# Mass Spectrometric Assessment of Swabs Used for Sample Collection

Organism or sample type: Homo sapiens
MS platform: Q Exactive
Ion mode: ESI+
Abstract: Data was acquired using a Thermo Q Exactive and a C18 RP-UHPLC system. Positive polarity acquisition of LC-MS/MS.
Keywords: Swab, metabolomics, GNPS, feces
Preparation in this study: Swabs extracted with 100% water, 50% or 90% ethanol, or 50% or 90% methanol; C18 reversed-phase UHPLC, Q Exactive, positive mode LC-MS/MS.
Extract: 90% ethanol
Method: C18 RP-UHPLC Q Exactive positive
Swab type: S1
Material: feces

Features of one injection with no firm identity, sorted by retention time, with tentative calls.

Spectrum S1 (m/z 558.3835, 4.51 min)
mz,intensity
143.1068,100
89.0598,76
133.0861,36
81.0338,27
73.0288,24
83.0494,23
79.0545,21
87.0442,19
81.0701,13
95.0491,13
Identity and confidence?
Small ions: 143.1068 C8H15O2+, 95.0491 C6H7O+, 89.0598 C4H9O2+, 87.0442 C4H7O2+, 83.0494 C5H7O+, 81.0701 C6H9+, 81.0338 C5H5O+, 79.0545 C6H7+, 73.0288 C3H5O2+. Formula candidates: C26H56NO11+ (score 0.29, explains 96%).

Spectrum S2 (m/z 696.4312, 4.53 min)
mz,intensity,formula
81.0337,100,C5H5O+
79.0545,66,C6H7+
83.0493,64,C5H7O+
131.0857,44,C10H11+
95.0492,44,C6H7O+
91.0543,39,C7H7+
105.0700,39,C8H9+
89.0598,34,
93.0700,32,C7H9+
81.0701,30,C6H9+
Identity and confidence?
Best ion formula, uncertain: C37H62NO11+.

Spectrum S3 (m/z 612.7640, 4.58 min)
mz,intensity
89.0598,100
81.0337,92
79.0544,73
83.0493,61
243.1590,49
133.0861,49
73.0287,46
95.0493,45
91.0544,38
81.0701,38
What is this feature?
Small ions: 95.0493 C6H7O+, 91.0544 C7H7+, 89.0598 C4H9O2+, 83.0493 C5H7O+, 81.0701 C6H9+, 81.0337 C5H5O+, 79.0544 C6H7+, 73.0287 C3H5O2+.

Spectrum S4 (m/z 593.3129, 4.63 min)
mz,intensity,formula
89.0598,100,C4H9O2+
81.0337,92,C5H5O+
83.0493,65,C5H7O+
593.3132,65,precursor
79.0545,63,C6H7+
105.0700,43,C8H9+
133.0860,41,
81.0701,40,C6H9+
131.0855,39,C10H11+
91.0544,36,C7H7+
What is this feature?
Best ion formula, uncertain: C26H50NaO13+. Another ion of the same compound would help confirm this.

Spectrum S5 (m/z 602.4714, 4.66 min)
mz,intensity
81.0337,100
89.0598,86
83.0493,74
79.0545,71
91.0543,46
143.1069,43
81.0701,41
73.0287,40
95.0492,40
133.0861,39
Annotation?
Small ions: 143.1069 C8H15O2+, 95.0492 C6H7O+, 91.0543 C7H7+, 89.0598 C4H9O2+, 83.0493 C5H7O+, 81.0701 C6H9+, 81.0337 C5H5O+, 79.0545 C6H7+, 73.0287 C3H5O2+.

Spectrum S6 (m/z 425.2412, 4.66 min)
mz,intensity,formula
133.0648,100,C9H9O+
168.1020,86,C9H14NO2+
89.0598,40,
101.0597,36,C5H9O2+
293.1866,34,C16H25N2O3+
365.1570,28,
365.1960,26,
143.1070,26,C8H15O2+
105.0702,17,C8H9+
180.1019,16,C10H14NO2+
What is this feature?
C25H33N2O4+; most likely C25H32N2O4 as [M+H]+. No structure assigned.

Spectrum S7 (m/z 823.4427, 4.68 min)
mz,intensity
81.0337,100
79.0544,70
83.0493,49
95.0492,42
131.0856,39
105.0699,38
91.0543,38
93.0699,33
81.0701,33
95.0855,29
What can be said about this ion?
Small ions: 131.0856 C10H11+, 105.0699 C8H9+, 95.0855 C7H11+, 95.0492 C6H7O+, 93.0699 C7H9+, 91.0543 C7H7+, 83.0493 C5H7O+, 81.0701 C6H9+, 81.0337 C5H5O+, 79.0544 C6H7+.

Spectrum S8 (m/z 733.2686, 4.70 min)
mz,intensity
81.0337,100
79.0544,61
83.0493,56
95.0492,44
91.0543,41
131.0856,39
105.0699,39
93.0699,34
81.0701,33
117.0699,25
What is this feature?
Formula candidates: C36H45O16+ (score 0.85, explains 100%). The first would be C36H44O16 as [M+H]+. Under C36H45O16+: fragment formulas: 131.0856 C10H11+, 117.0699 C9H9+, 105.0699 C8H9+, 95.0492 C6H7O+, 93.0699 C7H9+, 91.0543 C7H7+, 83.0493 C5H7O+, 81.0701 C6H9+, 81.0337 C5H5O+, 79.0544 C6H7+.
